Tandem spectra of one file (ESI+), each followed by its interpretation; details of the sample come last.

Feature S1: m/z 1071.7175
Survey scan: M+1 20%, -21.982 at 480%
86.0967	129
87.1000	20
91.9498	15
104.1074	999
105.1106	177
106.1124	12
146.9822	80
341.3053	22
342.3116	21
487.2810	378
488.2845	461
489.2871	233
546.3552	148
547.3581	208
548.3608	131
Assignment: Best ion formula, uncertain: C52H108N2NaO14P2+. What was isolated is the M+2 isotope of that ion. Elutes at 4.0 min. CE 27.5.

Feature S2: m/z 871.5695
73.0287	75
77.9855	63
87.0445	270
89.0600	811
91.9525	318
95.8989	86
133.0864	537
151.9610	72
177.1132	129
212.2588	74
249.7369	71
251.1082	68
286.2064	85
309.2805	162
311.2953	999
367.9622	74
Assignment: By mass alone: 89.0600 C4H9O2+, 87.0445 C4H7O2+, 73.0287 C3H5O2+. Commonly read as 89.0600 (polyethylene glycol unit), though other structures fit. No formula scored well. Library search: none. The spectrum may be mixed. Elutes at 4.1 min. CE 27.5.

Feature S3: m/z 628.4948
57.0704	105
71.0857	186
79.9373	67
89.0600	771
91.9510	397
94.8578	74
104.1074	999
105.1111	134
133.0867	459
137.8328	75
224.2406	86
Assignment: Best ion formula, uncertain: C32H70NO10+. This scan alone may not settle the call. Elutes at 4.1 min. CE 27.5.
Peak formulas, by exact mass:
133.0867 C6H13O3+
89.0600 C4H9O2+
71.0857 C5H11+
57.0704 C4H9+

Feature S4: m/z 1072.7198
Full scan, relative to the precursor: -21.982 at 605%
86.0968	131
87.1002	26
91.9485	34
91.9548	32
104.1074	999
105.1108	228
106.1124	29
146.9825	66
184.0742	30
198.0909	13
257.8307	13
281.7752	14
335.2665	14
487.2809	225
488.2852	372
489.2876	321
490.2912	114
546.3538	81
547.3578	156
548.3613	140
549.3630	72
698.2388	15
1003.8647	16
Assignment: By mass alone: 104.1074 C5H14NO+, 86.0968 C5H12N+. Commonly read as 104.1074 (choline), though other structures fit. No formula scored well. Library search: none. Elutes at 4.0 min. CE 27.5.

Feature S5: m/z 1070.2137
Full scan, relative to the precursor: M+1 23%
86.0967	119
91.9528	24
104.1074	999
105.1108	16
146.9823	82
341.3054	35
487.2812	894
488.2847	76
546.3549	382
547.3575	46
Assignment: By mass alone: 104.1074 C5H14NO+, 86.0967 C5H12N+. Commonly read as 104.1074 (choline), though other structures fit. No formula scored well. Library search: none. Elutes at 4.0 min. CE 27.5.

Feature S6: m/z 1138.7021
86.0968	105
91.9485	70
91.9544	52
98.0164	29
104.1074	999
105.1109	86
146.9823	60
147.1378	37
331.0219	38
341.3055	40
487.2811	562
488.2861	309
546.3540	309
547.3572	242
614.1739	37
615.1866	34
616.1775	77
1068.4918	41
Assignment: By mass alone: 104.1074 C5H14NO+, 86.0968 C5H12N+. Commonly read as 104.1074 (choline), though other structures fit. No formula scored well. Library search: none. Elutes at 4.0 min. CE 27.5.

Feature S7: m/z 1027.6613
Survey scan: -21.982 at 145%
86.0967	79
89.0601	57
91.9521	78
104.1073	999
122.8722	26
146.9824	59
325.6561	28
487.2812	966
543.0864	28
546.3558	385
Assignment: By mass alone: 104.1073 C5H14NO+, 89.0601 C4H9O2+, 86.0967 C5H12N+. Commonly read as 104.1073 (choline), though other structures fit. No formula scored well. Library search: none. Elutes at 4.1 min. CE 27.5.

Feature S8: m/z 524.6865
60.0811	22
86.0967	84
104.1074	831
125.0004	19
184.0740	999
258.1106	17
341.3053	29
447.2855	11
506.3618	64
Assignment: By mass alone: 104.1074 C5H14NO+, 86.0967 C5H12N+. Commonly read as 104.1074 (choline), though other structures fit. No formula scored well. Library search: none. The spectrum may be mixed. Elutes at 4.1 min. CE 27.5.

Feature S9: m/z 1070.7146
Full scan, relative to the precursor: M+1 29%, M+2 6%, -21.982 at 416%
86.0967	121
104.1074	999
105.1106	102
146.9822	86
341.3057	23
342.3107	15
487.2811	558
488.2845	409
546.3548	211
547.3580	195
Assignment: Ion formula C52H108N2NaO14P2+; adduct and structure open. What was isolated is the M+1 isotope of that ion. Elutes at 4.0 min. CE 27.5.

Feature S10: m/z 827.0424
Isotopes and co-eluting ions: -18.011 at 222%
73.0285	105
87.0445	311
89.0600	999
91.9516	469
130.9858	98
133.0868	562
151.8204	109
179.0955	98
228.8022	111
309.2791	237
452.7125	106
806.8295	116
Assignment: By mass alone: 133.0868 C6H13O3+, 89.0600 C4H9O2+, 87.0445 C4H7O2+, 73.0285 C3H5O2+. Commonly read as 133.0868 (polyethylene glycol unit), 89.0600 (polyethylene glycol unit), though other structures fit. No formula scored well. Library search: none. Elutes at 4.0 min. CE 27.5.

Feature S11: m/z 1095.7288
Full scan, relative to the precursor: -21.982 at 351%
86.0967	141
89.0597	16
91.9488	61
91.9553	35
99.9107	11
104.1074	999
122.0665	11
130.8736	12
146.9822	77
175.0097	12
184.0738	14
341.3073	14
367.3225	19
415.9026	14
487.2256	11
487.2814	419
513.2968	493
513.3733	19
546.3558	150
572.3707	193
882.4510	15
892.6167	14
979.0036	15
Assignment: By mass alone: 104.1074 C5H14NO+, 86.0967 C5H12N+. Commonly read as 104.1074 (choline), though other structures fit. No formula scored well. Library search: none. Elutes at 4.1 min. CE 27.5.

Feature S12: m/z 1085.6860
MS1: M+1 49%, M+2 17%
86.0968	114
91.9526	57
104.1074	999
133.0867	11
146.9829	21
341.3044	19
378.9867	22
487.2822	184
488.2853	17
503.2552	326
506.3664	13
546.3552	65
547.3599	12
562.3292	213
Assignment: Best ion formula, uncertain: C52H108KN2O14P2+. This ion alone may not settle the call. Elutes at 4.0 min. CE 27.5.
Peak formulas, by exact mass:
104.1074 C5H14NO+
86.0968 C5H12N+

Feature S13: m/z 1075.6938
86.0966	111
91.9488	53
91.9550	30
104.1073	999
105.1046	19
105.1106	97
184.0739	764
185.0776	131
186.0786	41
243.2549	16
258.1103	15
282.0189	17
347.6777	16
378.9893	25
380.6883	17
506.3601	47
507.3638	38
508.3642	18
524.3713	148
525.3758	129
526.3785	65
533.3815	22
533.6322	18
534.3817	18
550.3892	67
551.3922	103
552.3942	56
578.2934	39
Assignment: By mass alone: 104.1073 C5H14NO+, 86.0966 C5H12N+. Commonly read as 104.1073 (choline), though other structures fit. No formula scored well. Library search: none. The spectrum may be mixed. Elutes at 4.1 min. CE 27.5.

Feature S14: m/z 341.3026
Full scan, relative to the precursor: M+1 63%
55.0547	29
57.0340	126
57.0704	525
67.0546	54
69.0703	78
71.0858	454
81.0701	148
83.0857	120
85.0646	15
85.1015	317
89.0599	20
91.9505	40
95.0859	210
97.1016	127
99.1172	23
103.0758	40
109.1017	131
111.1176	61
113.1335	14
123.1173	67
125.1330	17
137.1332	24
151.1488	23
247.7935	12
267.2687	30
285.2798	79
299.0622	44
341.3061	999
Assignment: By mass alone: 123.1173 C9H15+, 111.1176 C8H15+, 109.1017 C8H13+, 97.1016 C7H13+, 95.0859 C7H11+, 85.1015 C6H13+, 83.0857 C6H11+, 81.0701 C6H9+, 71.0858 C5H11+, 69.0703 C5H9+, 67.0546 C5H7+, 57.0704 C4H9+, 57.0340 C3H5O+, 55.0547 C4H7+. No formula scored well. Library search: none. Elutes at 4.0 min. CE 27.5.

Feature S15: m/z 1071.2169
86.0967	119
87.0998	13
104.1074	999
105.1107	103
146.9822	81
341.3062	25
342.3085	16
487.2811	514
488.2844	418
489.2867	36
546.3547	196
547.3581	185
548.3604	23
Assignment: By mass alone: 104.1074 C5H14NO+, 86.0967 C5H12N+. Commonly read as 104.1074 (choline), though other structures fit. No formula scored well. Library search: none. Elutes at 4.0 min. CE 27.5.

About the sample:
Acquired on: Thermo Q Exactive Orbitrap
Run type: pooled QC
Sample: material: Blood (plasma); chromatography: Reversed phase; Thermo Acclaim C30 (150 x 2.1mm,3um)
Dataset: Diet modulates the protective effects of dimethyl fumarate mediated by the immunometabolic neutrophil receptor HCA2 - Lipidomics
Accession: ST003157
